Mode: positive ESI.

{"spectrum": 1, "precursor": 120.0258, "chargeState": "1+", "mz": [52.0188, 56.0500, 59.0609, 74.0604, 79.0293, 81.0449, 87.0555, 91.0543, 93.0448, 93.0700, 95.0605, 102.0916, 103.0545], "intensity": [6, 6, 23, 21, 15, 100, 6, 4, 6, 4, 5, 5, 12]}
Formula: undetermined. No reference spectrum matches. tR 419 s.

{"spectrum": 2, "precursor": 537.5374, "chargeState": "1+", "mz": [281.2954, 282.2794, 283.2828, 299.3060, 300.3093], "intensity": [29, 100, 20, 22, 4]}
[M+H]+ of C34H68N2O2; a weak lead is N-[2-(hexadecanoylamino)ethyl]hexadecanamide, CCCCCCCCCCCCCCCC(=O)NCCNC(=O)CCCCCCCCCCCCCCC or something close to it. tR 420 s.
Peak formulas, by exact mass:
- m/z 299.3060 C18H39N2O+
- m/z 282.2794 C18H36NO+
- m/z 281.2954 C18H37N2+
Ranked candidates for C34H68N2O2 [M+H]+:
- N-[2-(hexadecanoylamino)ethyl]hexadecanamide, CCCCCCCCCCCCCCCC(=O)NCCNC(=O)CCCCCCCCCCCCCCC: 0.68
- none of these: 0.32

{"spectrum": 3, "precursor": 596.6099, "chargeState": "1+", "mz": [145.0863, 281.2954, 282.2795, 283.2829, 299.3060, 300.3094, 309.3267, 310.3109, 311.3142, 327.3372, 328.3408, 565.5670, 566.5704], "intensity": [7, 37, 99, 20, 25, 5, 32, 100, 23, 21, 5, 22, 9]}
[M+NH4]+ of C37H74N2O2; a weak lead is N-[2-(heptadecanoylamino)ethyl]octadecanamide, CCCCCCCCCCCCCCCCCC(=O)NCCNC(=O)CCCCCCCCCCCCCCCC or something close to it. tR 420 s.
Peak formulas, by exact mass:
- m/z 565.5670 C36H73N2O2+ loss of CH5N
- m/z 327.3372 C20H43N2O+
- m/z 310.3109 C20H40NO+
- m/z 309.3267 C20H41N2+
- m/z 299.3060 C18H39N2O+
- m/z 282.2795 C18H36NO+
- m/z 281.2954 C18H37N2+
Ranked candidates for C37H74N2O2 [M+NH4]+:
- N-[2-(heptadecanoylamino)ethyl]octadecanamide, CCCCCCCCCCCCCCCCCC(=O)NCCNC(=O)CCCCCCCCCCCCCCCC: 0.51
- none of these: 0.49

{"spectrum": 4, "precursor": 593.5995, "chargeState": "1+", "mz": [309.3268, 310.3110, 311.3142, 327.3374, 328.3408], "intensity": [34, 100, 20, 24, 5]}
Likely CCCCCCCCCCCCCCCCCC(=O)NCCNC(=O)CCCCCCCCCCCCCCCCC or a close isomer (C38H76N2O2, [M+H]+). tR 421 s.
Peak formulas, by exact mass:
- m/z 327.3374 C20H43N2O+
- m/z 310.3110 C20H40NO+
- m/z 309.3268 C20H41N2+
Ranked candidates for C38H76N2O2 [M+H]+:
- CCCCCCCCCCCCCCCCCC(=O)NCCNC(=O)CCCCCCCCCCCCCCCCC: 0.75
- none of these: 0.25

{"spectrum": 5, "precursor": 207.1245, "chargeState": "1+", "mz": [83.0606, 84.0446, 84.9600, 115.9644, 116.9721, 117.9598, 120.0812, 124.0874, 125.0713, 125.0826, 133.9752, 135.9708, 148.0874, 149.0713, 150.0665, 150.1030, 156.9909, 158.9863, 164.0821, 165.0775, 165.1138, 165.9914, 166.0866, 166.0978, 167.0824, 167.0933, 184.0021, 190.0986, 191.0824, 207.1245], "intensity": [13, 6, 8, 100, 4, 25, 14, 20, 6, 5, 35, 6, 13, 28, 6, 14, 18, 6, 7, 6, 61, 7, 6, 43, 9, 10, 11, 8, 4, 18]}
Composition C10H15N4O+; not identified further. This ion alone may not settle the call. tR 422 s.
Peak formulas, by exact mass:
- m/z 207.1245 precursor
- m/z 190.0986 C10H12N3O+ loss of NH3
- m/z 167.0933 C7H11N4O+ loss of C3H4
- m/z 166.0978 C8H12N3O+ loss of C2H3N
- m/z 165.1138 C8H13N4+ loss of C2H2O
- m/z 165.0775 C7H9N4O+ loss of C3H6
- m/z 164.0821 C8H10N3O+ loss of C2H5N
- m/z 150.1030 C8H12N3+ loss of C2H3NO
- m/z 150.0665 C7H8N3O+ loss of C3H7N
- m/z 149.0713 C8H9N2O+ loss of C2H6N2
- m/z 148.0874 C8H10N3+ loss of C2H5NO
- m/z 125.0826 C5H9N4+ loss of C5H6O
- m/z 125.0713 C6H9N2O+ loss of C4H6N2
- m/z 124.0874 C6H10N3+ loss of C4H5NO
- m/z 120.0812 C8H10N+ loss of C2H5N3O
- m/z 84.0446 C4H6NO+ loss of C6H9N3
- m/z 83.0606 C4H7N2+ loss of C6H8N2O

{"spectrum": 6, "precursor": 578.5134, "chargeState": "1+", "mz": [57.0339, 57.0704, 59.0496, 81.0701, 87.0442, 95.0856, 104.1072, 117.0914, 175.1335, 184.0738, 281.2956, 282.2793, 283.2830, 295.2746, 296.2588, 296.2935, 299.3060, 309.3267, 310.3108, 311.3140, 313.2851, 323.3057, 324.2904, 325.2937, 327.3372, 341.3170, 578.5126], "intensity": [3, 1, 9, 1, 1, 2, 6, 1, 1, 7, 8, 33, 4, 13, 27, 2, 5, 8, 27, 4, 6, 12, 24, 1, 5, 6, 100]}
Tentatively the lipid Cer 34:0;O3 (C34H69NO4, [M+Na]+). This ion alone may not settle the call. tR 425 s.
Peak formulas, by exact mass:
- m/z 578.5126 precursor
- m/z 324.2904 C20H38NO2+
- m/z 310.3108 C20H40NO+
- m/z 296.2588 C18H34NO2+
- m/z 282.2793 C18H36NO+
- m/z 175.1335 C9H19O3+
- m/z 117.0914 C6H13O2+
- m/z 104.1072 C5H14NO+
- m/z 95.0856 C7H11+
- m/z 87.0442 C4H7O2+
- m/z 81.0701 C6H9+
- m/z 59.0496 C3H7O+
- m/z 57.0704 C4H9+
- m/z 57.0339 C3H5O+

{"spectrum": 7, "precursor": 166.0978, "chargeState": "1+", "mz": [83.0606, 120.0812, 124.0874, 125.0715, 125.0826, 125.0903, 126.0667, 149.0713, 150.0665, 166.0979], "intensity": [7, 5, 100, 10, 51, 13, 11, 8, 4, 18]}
C8H12N3O+; most likely C8H11N3O as [M+H]+. No structure assigned. tR 427 s.
Peak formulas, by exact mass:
- m/z 166.0979 precursor
- m/z 150.0665 C7H8N3O+ loss of CH4
- m/z 149.0713 C8H9N2O+ loss of NH3
- m/z 126.0667 C5H8N3O+ loss of C3H4
- m/z 125.0715 C6H9N2O+ loss of C2H3N
- m/z 124.0874 C6H10N3+ loss of C2H2O
- m/z 83.0606 C4H7N2+ loss of C4H5NO
Ranked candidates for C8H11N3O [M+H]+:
- N-(2,5-dimethylpyrimidin-4-yl)acetamide, CC(=O)Nc1nc(C)ncc1C (in silico): 0.09
- CC(=O)Nc1cnc(C)nc1C (in silico): 0.04
- CC(=O)Nc1nc(C)cnc1C (in silico): 0.04
- none of these: 0.83

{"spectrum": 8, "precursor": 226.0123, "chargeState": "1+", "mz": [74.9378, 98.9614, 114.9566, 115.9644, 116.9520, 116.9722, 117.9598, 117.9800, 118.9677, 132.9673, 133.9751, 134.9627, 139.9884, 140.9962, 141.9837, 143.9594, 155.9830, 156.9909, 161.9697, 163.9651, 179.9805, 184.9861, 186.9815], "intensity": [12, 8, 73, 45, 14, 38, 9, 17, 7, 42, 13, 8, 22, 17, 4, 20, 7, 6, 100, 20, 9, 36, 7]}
Reads as inorganic or metal-containing ion. tR 427 s.

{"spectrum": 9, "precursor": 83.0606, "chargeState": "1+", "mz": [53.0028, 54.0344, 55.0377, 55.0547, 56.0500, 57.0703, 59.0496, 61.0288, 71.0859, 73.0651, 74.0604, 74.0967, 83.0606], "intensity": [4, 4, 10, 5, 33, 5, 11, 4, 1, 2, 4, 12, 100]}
C4H7N2+; most likely C4H6N2 as [M+H]+. No structure assigned. tR 427 s.

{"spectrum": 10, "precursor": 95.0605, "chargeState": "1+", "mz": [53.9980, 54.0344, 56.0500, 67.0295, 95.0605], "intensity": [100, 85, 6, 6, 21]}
Composition C5H7N2+; not identified further. tR 428 s.

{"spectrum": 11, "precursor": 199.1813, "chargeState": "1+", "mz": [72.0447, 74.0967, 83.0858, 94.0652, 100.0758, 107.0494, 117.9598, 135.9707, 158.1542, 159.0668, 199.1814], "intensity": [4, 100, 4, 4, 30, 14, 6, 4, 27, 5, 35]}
C11H23N2O+; most likely C11H22N2O as [M+H]+. No structure assigned. tR 429 s.
Peak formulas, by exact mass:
- m/z 199.1814 precursor
- m/z 158.1542 C9H20NO+ loss of C2H3N
- m/z 107.0494 C7H7O+ loss of C4H16N2
- m/z 100.0758 C5H10NO+ loss of C6H13N
- m/z 94.0652 C6H8N+ loss of C5H15NO
- m/z 83.0858 C6H11+ loss of C5H12N2O
- m/z 74.0967 C4H12N+ loss of C7H11NO
- m/z 72.0447 C3H6NO+ loss of C8H17N
Ranked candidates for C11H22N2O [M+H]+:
- 3-cyclohexyl-1,1-diethylurea, CCN(CC)C(=O)NC1CCCCC1: 0.36
- 1,1-diethyl-3-(1-methylcyclopentyl)urea, CCN(CC)C(=O)NC1(C)CCCC1: 0.04
- none of these: 0.60

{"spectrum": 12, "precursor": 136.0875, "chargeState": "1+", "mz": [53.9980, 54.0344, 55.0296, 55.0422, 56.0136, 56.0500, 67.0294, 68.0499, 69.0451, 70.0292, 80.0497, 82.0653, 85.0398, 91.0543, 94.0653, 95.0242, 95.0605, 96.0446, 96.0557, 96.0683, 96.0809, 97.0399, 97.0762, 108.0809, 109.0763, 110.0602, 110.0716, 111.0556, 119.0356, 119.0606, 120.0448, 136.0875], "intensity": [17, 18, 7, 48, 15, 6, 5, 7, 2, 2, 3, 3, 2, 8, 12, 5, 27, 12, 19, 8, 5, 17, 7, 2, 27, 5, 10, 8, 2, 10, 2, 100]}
Ion formula probably C7H10N3+. tR 429 s.
Peak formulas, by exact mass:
- m/z 136.0875 precursor
- m/z 119.0606 C7H7N2+ loss of NH3
- m/z 110.0716 C5H8N3+ loss of C2H2
- m/z 109.0763 C6H9N2+ loss of HCN
- m/z 97.0762 C5H9N2+ loss of C2HN
- m/z 96.0809 C6H10N+ loss of CN2
- m/z 96.0557 C4H6N3+ loss of C3H4
- m/z 95.0605 C5H7N2+ loss of C2H3N
- m/z 94.0653 C6H8N+ loss of CH2N2
- m/z 82.0653 C5H8N+ loss of C2H2N2
- m/z 80.0497 C5H6N+ loss of C2H4N2
- m/z 69.0451 C3H5N2+ loss of C4H5N
- m/z 68.0499 C4H6N+ loss of C3H4N2
- m/z 67.0294 C3H3N2+ loss of C4H7N
- m/z 56.0500 C3H6N+ loss of C4H4N2
- m/z 55.0296 C2H3N2+ loss of C5H7N
- m/z 54.0344 C3H4N+ loss of C4H6N2

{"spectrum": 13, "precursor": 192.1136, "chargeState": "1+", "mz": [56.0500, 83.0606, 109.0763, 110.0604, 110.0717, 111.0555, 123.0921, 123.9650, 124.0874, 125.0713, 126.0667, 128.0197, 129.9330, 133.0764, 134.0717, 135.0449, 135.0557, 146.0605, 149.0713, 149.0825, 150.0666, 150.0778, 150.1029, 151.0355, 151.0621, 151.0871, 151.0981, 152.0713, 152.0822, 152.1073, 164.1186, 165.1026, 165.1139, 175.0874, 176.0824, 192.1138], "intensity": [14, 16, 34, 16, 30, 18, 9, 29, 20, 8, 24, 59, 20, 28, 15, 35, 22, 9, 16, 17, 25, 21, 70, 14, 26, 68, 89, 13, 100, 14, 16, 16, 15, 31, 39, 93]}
Ion formula probably C10H14N3O+. This spectrum alone may not be enough to confirm it. tR 432 s.
Peak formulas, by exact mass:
- m/z 192.1138 precursor
- m/z 176.0824 C9H10N3O+ loss of CH4
- m/z 175.0874 C10H11N2O+ loss of NH3
- m/z 165.1026 C9H13N2O+ loss of HCN
- m/z 164.1186 C9H14N3+ loss of CO
- m/z 152.1073 C9H14NO+ loss of CN2
- m/z 152.0822 C7H10N3O+ loss of C3H4
- m/z 151.0871 C8H11N2O+ loss of C2H3N
- m/z 150.1029 C8H12N3+ loss of C2H2O
- m/z 150.0666 C7H8N3O+ loss of C3H6
- m/z 149.0713 C8H9N2O+ loss of C2H5N
- m/z 146.0605 C9H8NO+ loss of CH6N2
- m/z 135.0557 C7H7N2O+ loss of C3H7N
- m/z 134.0717 C7H8N3+ loss of C3H6O
- m/z 133.0764 C8H9N2+ loss of C2H5NO
- m/z 126.0667 C5H8N3O+ loss of C5H6
- m/z 125.0713 C6H9N2O+ loss of C4H5N
- m/z 124.0874 C6H10N3+ loss of C4H4O
- m/z 123.0921 C7H11N2+ loss of C3H3NO
- m/z 111.0555 C5H7N2O+ loss of C5H7N
- m/z 110.0717 C5H8N3+ loss of C5H6O
- m/z 110.0604 C6H8NO+ loss of C4H6N2
- m/z 109.0763 C6H9N2+ loss of C4H5NO
- m/z 83.0606 C4H7N2+ loss of C6H7NO
- m/z 56.0500 C3H6N+ loss of C7H8N2O

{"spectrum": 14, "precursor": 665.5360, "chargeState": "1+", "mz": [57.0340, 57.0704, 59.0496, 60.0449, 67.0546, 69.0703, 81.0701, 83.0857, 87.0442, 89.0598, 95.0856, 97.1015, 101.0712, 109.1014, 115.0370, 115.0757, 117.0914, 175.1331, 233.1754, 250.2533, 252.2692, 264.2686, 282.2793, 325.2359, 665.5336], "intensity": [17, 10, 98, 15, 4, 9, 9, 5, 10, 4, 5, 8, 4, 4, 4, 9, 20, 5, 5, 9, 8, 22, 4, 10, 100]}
Ion formula probably C38H74NaO7+. A better scan would help confirm this. tR 434 s.
Peak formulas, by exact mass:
- m/z 665.5336 precursor
- m/z 325.2359 C17H34NaO4+
- m/z 233.1754 C12H25O4+
- m/z 175.1331 C9H19O3+
- m/z 117.0914 C6H13O2+
- m/z 115.0757 C6H11O2+
- m/z 115.0370 C3H8NaO3+
- m/z 109.1014 C8H13+
- m/z 97.1015 C7H13+
- m/z 95.0856 C7H11+
- m/z 87.0442 C4H7O2+
- m/z 83.0857 C6H11+
- m/z 81.0701 C6H9+
- m/z 69.0703 C5H9+
- m/z 67.0546 C5H7+
- m/z 59.0496 C3H7O+
- m/z 57.0704 C4H9+
- m/z 57.0340 C3H5O+

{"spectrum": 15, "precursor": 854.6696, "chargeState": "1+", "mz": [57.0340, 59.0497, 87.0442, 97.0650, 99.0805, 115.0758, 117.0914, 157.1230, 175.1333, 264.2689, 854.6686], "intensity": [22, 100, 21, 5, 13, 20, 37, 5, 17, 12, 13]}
Probably HexCer 41:0;O4, C47H93NO10, as [M+Na]+. This ion alone may not settle the call. tR 435 s.
Peak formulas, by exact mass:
- m/z 854.6686 precursor
- m/z 264.2689 C18H34N+
- m/z 175.1333 C9H19O3+
- m/z 157.1230 C9H17O2+
- m/z 117.0914 C6H13O2+
- m/z 115.0758 C6H11O2+
- m/z 99.0805 C6H11O+
- m/z 97.0650 C6H9O+
- m/z 87.0442 C4H7O2+
- m/z 59.0497 C3H7O+
- m/z 57.0340 C3H5O+

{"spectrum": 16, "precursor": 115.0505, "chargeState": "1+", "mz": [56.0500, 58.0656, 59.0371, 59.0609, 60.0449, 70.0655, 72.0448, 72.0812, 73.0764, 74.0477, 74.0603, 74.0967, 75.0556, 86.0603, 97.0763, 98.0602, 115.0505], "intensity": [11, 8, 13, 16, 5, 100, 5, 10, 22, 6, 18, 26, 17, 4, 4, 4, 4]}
Ion formula probably C4H7N2O2+. This spectrum alone may not be enough to confirm it. Much of the strong signal is not assigned to this ion. tR 436 s.

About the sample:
Organism or sample type: Mus musculus
MS platform: Q-Exactive
Material: feces
Study: assorted dataset
Repository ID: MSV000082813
